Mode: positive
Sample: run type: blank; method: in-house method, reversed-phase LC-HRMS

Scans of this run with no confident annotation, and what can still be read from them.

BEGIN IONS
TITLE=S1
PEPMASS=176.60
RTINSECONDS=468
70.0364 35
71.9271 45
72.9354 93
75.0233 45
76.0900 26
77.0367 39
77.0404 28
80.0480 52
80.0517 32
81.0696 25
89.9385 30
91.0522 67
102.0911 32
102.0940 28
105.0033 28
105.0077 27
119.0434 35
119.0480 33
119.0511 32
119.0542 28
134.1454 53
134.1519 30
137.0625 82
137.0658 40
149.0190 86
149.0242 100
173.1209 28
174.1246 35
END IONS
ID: Likely inorganic or metal-containing ion. A better scan would help confirm this. Estimated probability 0.78.

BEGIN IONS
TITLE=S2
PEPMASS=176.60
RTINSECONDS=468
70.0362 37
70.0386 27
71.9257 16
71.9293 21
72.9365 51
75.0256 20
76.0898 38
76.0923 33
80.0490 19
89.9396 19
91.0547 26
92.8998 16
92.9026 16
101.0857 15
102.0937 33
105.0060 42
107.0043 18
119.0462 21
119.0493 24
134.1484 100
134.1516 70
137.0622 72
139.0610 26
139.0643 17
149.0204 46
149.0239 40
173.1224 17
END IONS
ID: Likely inorganic or metal-containing ion. A better scan would help confirm this. Estimated probability 0.78.

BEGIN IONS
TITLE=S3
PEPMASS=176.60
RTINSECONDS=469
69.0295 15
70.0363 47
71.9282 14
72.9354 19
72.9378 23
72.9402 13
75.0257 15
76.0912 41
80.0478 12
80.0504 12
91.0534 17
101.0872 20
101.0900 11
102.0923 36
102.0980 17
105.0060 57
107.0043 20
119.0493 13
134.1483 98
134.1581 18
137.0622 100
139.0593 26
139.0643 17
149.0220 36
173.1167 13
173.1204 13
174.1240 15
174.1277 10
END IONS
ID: Likely inorganic or metal-containing ion. A better scan would help confirm this. Estimated probability 0.78.

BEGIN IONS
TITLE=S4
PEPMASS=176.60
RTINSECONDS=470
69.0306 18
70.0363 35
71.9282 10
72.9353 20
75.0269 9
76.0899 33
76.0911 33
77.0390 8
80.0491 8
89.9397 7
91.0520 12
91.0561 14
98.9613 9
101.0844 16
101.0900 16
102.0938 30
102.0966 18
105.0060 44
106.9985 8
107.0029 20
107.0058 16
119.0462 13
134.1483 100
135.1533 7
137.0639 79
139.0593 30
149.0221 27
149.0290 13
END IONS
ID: Likely inorganic or metal-containing ion. A better scan would help confirm this. Estimated probability 0.78.

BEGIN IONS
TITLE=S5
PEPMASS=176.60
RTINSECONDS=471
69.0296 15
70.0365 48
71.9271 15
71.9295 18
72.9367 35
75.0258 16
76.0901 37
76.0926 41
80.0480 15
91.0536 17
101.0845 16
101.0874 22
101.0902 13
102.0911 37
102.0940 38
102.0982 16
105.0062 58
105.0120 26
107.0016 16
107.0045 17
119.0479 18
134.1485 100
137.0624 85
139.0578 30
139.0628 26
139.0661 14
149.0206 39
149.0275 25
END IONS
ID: Likely inorganic or metal-containing ion. A better scan would help confirm this. Estimated probability 0.78.

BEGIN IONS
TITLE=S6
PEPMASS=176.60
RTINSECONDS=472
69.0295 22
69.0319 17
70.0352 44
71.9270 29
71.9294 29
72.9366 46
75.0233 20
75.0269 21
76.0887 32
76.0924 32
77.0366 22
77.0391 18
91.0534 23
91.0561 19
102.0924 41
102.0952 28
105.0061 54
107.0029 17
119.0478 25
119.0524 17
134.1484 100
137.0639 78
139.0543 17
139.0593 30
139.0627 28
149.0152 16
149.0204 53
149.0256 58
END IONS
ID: Likely inorganic or metal-containing ion. A better scan would help confirm this. Estimated probability 0.78.

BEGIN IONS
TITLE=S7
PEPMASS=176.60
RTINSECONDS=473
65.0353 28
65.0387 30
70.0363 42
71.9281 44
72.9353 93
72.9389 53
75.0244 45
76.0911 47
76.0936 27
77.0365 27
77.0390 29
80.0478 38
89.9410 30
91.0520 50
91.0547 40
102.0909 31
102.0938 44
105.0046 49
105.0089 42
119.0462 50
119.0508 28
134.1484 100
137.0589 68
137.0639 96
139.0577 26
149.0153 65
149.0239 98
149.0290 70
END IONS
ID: Likely inorganic or metal-containing ion. A better scan would help confirm this. Estimated probability 0.78.

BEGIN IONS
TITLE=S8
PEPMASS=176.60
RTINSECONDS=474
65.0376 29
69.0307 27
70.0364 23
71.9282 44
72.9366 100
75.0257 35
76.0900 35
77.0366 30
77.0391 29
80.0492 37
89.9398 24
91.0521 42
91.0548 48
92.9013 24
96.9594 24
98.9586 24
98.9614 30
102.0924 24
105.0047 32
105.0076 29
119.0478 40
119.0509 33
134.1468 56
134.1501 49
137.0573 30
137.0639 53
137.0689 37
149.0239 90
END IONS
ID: Likely inorganic or metal-containing ion. A better scan would help confirm this. Estimated probability 0.78.

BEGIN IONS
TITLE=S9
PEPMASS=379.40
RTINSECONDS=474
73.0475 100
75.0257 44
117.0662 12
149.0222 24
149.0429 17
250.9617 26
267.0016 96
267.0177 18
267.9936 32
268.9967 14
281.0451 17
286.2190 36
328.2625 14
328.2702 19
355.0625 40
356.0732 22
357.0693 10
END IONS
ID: Small ions: 117.0662 C4H9N2O2+.

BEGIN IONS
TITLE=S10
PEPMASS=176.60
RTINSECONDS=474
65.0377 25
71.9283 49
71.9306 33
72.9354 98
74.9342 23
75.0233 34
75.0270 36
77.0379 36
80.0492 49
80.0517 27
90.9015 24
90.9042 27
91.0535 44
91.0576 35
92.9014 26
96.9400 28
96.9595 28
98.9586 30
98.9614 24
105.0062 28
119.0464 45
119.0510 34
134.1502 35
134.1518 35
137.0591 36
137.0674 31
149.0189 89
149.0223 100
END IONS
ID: Likely inorganic or metal-containing ion. A better scan would help confirm this. Estimated probability 0.78.

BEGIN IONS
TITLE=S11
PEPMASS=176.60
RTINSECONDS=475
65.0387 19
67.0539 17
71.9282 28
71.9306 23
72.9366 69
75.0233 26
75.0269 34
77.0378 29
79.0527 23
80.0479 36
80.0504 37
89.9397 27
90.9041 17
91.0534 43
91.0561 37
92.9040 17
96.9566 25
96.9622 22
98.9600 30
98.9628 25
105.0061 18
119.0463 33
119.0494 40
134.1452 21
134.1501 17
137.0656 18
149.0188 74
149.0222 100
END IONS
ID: No confident match or formula.

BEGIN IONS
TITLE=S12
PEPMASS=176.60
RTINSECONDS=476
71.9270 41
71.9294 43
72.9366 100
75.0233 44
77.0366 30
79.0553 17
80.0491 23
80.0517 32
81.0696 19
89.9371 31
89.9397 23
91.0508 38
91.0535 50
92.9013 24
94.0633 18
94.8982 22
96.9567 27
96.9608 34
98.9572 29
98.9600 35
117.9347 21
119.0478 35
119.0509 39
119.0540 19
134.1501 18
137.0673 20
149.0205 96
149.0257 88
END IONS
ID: No annotation.

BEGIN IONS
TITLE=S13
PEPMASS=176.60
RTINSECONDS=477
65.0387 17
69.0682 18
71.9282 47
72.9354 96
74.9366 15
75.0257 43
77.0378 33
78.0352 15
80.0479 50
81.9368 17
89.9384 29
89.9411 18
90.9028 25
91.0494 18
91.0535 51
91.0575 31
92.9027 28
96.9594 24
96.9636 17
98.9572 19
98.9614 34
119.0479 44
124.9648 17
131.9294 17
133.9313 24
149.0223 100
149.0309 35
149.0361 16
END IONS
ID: Not annotated.

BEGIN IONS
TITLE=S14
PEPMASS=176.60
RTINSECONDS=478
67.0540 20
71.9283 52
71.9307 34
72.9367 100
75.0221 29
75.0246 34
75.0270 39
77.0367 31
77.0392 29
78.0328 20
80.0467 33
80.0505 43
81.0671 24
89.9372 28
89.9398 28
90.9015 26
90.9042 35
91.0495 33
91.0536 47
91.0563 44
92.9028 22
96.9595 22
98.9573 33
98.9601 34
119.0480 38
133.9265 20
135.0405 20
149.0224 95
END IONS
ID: No confident match or formula.

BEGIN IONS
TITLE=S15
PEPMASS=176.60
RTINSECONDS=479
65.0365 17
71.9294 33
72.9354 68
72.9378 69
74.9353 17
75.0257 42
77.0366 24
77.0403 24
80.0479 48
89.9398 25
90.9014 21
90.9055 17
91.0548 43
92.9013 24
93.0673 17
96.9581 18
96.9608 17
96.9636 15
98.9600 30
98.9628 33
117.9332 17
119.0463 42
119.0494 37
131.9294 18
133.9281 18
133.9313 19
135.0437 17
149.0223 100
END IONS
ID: Unassigned.

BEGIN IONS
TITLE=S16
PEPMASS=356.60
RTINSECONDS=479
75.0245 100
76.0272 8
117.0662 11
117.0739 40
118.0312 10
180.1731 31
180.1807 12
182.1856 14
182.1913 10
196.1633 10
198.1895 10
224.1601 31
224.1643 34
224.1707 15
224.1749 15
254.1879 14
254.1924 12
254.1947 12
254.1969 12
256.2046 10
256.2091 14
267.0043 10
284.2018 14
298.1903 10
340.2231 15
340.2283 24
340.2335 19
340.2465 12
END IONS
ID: Small ions: 117.0662 C4H9N2O2+.

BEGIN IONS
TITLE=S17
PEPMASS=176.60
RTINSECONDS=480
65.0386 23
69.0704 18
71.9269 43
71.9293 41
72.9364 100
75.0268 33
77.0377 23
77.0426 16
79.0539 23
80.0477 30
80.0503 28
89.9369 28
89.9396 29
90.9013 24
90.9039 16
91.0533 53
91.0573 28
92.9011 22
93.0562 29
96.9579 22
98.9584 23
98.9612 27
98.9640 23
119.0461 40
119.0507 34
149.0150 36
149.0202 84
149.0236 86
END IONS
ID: Unknown.

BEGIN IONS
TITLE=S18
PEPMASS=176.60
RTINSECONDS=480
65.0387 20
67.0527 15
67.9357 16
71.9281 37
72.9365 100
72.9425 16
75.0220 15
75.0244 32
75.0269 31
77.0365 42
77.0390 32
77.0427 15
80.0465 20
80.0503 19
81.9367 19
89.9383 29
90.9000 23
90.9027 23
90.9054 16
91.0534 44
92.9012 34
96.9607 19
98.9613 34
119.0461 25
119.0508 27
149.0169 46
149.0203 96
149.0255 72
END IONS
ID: Unknown.

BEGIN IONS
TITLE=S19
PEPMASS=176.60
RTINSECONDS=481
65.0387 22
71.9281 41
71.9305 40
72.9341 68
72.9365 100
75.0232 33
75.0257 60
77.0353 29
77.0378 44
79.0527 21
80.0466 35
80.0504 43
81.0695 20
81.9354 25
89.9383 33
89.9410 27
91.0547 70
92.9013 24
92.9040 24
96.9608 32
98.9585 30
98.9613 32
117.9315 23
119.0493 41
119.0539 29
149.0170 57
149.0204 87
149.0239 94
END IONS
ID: No confident match or formula.
